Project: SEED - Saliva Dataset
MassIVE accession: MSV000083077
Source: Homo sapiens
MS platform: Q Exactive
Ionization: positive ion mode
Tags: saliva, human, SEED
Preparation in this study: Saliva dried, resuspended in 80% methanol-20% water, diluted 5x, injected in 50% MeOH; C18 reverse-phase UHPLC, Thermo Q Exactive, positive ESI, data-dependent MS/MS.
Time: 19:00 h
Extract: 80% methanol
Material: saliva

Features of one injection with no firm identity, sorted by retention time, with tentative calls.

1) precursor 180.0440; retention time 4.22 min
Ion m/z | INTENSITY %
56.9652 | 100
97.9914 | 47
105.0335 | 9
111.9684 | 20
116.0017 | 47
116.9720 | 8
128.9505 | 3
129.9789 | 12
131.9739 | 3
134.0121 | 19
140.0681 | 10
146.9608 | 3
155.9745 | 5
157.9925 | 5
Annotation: Reads as calcium adduct ion (CaC6H10N3O+).

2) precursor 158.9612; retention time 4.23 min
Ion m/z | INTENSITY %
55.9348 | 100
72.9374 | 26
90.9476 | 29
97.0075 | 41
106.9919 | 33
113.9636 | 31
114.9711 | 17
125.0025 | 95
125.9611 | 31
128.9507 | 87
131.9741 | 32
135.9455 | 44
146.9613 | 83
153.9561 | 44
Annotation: Reads as inorganic or metal-containing ion.

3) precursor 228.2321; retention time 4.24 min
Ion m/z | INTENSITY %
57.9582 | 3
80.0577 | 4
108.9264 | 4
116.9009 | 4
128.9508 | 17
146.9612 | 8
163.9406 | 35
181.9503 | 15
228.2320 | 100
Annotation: Reads as inorganic or metal-containing ion.

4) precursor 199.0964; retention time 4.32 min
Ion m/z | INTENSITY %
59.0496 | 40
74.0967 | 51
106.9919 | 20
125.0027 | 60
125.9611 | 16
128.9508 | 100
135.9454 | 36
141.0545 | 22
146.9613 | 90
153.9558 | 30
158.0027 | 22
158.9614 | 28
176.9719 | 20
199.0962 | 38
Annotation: Ion formula C10H15O4+; adduct and structure open. This scan alone may not settle the call. Some main peaks are unassigned, so the spectrum may be mixed.

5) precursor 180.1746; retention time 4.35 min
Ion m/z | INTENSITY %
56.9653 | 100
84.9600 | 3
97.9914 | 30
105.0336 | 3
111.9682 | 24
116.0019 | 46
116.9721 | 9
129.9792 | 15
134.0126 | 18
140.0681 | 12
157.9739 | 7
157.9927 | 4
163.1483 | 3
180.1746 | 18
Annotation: Ion formula C12H22N+; adduct and structure open. This scan alone may not settle the call. Some main peaks are unassigned, so the spectrum may be mixed.

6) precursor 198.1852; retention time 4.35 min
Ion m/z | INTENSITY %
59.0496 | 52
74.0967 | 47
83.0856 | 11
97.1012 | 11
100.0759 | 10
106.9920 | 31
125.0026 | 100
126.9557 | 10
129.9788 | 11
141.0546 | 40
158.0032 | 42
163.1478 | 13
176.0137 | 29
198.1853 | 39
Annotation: Ion formula probably C12H24NO+. Some main peaks are unassigned, so the spectrum may be mixed.

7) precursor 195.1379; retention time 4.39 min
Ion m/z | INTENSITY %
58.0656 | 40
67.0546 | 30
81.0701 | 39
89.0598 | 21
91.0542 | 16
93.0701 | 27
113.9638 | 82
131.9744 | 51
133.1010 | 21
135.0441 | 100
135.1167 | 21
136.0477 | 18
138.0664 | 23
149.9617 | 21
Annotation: Likely formula C12H18O2 ([M+H]+, ion C12H19O2+).

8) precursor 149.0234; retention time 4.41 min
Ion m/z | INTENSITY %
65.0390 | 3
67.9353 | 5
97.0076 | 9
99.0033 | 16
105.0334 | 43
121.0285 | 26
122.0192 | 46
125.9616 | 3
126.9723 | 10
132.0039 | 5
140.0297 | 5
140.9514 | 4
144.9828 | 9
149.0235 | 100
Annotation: Ion formula C8H5O3+; adduct and structure open. This scan alone may not settle the call.

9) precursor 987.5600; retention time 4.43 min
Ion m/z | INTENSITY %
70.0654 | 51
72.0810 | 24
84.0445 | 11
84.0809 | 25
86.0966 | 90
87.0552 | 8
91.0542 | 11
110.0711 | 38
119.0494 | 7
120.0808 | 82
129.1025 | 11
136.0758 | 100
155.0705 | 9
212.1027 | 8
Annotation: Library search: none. Formula: undetermined. By mass alone: 155.0705 C8H11O3+, 136.0758 C8H10NO+, 129.1025 C6H13N2O+, 120.0808 C8H10N+, 110.0711 C5H8N3+, 91.0542 C7H7+, 87.0552 C3H7N2O+, 86.0966 C5H12N+, 84.0809 C5H10N+, 84.0445 C4H6NO+, 72.0810 C4H10N+, 70.0654 C4H8N+. Commonly read as 136.0758 (tyrosine immonium), 120.0808 (phenylalanine immonium), 110.0711 (histidine immonium), though other structures fit.

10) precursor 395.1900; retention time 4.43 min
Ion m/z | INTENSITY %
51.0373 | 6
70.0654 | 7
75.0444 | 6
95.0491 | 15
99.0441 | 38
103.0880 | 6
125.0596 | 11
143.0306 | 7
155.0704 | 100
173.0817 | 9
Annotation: Ion formula probably C17H31O10+. This scan alone may not settle the call.
Fragment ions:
- 75.0444 C3H7O2+
- 95.0491 C6H7O+
- 99.0441 C5H7O2+
- 125.0596 C7H9O2+
- 155.0704 C8H11O3+
- 173.0817 C8H13O4+

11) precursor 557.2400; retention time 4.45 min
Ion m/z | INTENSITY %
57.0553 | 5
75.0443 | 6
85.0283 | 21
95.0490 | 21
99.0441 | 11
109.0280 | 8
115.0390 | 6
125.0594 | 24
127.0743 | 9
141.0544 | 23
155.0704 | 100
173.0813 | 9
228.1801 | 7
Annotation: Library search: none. Formula: undetermined. By mass alone: 155.0704 C8H11O3+, 141.0544 C7H9O3+, 115.0390 C5H7O3+, 99.0441 C5H7O2+, 95.0490 C6H7O+, 85.0283 C4H5O2+, 75.0443 C3H7O2+.

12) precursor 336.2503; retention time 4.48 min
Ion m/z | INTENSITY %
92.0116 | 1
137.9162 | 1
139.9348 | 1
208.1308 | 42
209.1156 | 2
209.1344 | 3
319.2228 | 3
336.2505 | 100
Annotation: Ion formula probably C18H35NNaO3+.
Fragment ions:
- 208.1308 C10H19NNaO2+
- 336.2505 precursor

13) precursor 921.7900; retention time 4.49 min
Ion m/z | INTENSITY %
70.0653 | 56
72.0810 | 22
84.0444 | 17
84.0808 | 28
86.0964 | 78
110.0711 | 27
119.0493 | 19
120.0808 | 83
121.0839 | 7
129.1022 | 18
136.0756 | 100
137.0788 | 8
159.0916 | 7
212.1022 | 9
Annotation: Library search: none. Formula: undetermined. By mass alone: 159.0916 C10H11N2+, 136.0756 C8H10NO+, 129.1022 C6H13N2O+, 120.0808 C8H10N+, 110.0711 C5H8N3+, 86.0964 C5H12N+, 84.0808 C5H10N+, 84.0444 C4H6NO+, 72.0810 C4H10N+, 70.0653 C4H8N+. Commonly read as 136.0756 (tyrosine immonium), 120.0808 (phenylalanine immonium), 110.0711 (histidine immonium), though other structures fit.

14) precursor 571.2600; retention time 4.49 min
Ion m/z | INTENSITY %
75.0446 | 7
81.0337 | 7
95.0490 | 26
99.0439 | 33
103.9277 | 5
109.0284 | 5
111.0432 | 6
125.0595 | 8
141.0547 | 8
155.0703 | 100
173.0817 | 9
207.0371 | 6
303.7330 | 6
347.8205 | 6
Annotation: Likely formula C24H42O15 ([M+H]+, ion C24H43O15+).
Chance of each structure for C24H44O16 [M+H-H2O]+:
- COCC1OC(OC2C(COC)OC(OC3C(COC)OC(O)C(OC)C3O)C(OC)C2O)C(OC)C(O)C1O (0.14)
- COCC1OC(OC2C(COC)OC(OC3C(COC)OC(O)C(O)C3OC)C(O)C2OC)C(O)C(OC)C1O (0.06)
- COC1C(O)OC(CO)C(OC2OC(CO)C(OC3OC(CO)C(O)C(OC)C3OC)C(OC)C2OC)C1OC (0.04)
- none of these (0.76)
Fragment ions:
- 75.0446 C3H7O2+
- 81.0337 C5H5O+
- 95.0490 C6H7O+
- 99.0439 C5H7O2+
- 109.0284 C6H5O2+
- 111.0432 C6H7O2+
- 125.0595 C7H9O2+
- 141.0547 C7H9O3+
- 155.0703 C8H11O3+
- 173.0817 C8H13O4+

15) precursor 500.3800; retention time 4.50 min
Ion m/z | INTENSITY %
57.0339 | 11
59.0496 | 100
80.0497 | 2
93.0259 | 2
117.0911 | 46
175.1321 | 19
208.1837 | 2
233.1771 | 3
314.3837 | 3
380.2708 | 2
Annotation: [M+NH4]+ of C24H50O9, probably PPG (8), CC(O)COC(C)COC(C)COC(C)COC(C)COC(C)COC(C)COC(C)CO.
Chance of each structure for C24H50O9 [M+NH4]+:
- PPG (8), CC(O)COC(C)COC(C)COC(C)COC(C)COC(C)COC(C)COC(C)CO (0.72)
- CC(O)COC(C)COC(C)COC(C)COCC(C)OCC(C)OCC(C)OCC(C)O (0.06)
- none of these (0.22)
Fragment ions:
- 57.0339 C3H5O+
- 59.0496 C3H7O+
- 117.0911 C6H13O2+
- 175.1321 C9H19O3+

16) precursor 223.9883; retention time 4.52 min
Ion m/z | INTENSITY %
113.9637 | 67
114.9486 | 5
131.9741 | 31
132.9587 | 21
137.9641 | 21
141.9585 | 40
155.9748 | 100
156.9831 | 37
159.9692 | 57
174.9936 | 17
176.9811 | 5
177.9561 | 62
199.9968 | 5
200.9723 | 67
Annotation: Reads as inorganic or metal-containing ion.

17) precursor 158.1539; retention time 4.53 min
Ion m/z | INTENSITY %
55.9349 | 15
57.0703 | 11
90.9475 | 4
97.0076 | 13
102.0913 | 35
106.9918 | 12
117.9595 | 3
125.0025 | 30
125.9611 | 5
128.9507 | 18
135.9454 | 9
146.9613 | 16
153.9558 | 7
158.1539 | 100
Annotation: Likely formula C9H19NO ([M+H]+, ion C9H20NO+).

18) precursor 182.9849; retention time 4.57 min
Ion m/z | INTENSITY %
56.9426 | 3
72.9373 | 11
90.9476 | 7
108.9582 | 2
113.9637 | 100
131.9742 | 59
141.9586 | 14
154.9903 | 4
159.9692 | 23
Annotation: Reads as inorganic or metal-containing ion.

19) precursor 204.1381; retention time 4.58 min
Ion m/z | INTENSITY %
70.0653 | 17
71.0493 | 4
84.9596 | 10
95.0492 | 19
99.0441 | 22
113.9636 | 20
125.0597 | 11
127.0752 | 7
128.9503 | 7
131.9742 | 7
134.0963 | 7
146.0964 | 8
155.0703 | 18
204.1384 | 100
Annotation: Ion formula probably C13H18NO+.

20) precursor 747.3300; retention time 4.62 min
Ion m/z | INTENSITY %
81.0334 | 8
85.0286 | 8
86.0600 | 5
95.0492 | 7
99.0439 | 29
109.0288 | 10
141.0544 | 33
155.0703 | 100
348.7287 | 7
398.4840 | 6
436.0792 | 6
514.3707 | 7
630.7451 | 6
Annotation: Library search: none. Formula: undetermined. By mass alone: 155.0703 C8H11O3+, 141.0544 C7H9O3+, 109.0288 C6H5O2+, 99.0439 C5H7O2+, 95.0492 C6H7O+, 86.0600 C4H8NO+, 85.0286 C4H5O2+, 81.0334 C5H5O+.

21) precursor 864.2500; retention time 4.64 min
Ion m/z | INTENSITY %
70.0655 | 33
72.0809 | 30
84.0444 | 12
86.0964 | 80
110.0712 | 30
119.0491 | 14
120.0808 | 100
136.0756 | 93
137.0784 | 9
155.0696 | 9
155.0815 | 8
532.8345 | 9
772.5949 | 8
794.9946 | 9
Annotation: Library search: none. Formula: undetermined. By mass alone: 155.0815 C7H11N2O2+, 136.0756 C8H10NO+, 120.0808 C8H10N+, 110.0712 C5H8N3+, 86.0964 C5H12N+, 84.0444 C4H6NO+, 72.0809 C4H10N+, 70.0655 C4H8N+. Commonly read as 136.0756 (tyrosine immonium), 120.0808 (phenylalanine immonium), 110.0712 (histidine immonium), though other structures fit.

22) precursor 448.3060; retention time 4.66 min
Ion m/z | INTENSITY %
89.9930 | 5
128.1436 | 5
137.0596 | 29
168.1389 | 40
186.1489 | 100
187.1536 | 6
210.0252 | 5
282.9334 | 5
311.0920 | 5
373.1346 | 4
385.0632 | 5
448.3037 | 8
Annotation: Ion formula probably C26H42NO5+.
Fragment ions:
- 128.1436 C8H18N+
- 137.0596 C8H9O2+
- 168.1389 C10H18NO+
- 186.1489 C10H20NO2+
- 448.3037 precursor

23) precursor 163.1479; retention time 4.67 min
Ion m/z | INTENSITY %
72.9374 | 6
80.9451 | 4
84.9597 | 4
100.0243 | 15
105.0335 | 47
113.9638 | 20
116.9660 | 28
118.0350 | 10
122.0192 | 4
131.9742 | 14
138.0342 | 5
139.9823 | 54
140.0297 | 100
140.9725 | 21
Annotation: Ion formula C12H19+; adduct and structure open. This scan alone may not settle the call. Some main peaks are unassigned, so the spectrum may be mixed.

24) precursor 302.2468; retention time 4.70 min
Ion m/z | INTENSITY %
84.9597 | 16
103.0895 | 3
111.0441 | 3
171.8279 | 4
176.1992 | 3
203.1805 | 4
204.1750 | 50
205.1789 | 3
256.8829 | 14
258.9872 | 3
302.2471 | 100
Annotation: Ion formula probably C20H32NO+. This scan alone may not settle the call.
Fragment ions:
- 204.1750 C14H22N+ (C6H10O lost)
- 302.2471 precursor

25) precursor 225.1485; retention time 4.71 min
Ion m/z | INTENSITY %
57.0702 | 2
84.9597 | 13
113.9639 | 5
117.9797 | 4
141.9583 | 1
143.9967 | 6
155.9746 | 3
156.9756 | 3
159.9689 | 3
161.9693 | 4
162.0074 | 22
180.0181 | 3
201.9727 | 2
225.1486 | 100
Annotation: Ion formula C13H21O3+; adduct and structure open. This scan alone may not settle the call.

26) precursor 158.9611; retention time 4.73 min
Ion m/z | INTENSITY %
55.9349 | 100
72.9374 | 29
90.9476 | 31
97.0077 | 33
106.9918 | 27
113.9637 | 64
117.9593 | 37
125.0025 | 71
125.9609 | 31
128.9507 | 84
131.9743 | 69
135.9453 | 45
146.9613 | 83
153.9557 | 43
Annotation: Reads as inorganic or metal-containing ion.

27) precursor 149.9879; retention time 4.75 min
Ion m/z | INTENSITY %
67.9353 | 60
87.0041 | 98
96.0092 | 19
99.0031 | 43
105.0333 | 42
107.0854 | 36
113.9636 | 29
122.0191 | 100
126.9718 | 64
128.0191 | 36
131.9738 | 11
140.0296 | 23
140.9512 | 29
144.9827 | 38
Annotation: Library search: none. Formula: undetermined.

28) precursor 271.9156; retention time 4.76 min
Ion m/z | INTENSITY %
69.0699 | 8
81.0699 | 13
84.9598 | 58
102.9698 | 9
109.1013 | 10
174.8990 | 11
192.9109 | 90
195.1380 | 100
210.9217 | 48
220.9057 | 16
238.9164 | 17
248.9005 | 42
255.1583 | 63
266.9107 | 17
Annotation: Reads as inorganic or metal-containing ion.

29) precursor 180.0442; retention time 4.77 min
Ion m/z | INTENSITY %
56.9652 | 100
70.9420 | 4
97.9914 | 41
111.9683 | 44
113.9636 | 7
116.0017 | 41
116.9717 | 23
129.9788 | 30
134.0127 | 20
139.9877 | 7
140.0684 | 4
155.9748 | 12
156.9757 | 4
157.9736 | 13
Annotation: Reads as calcium adduct ion (CaC6H10N3O+).
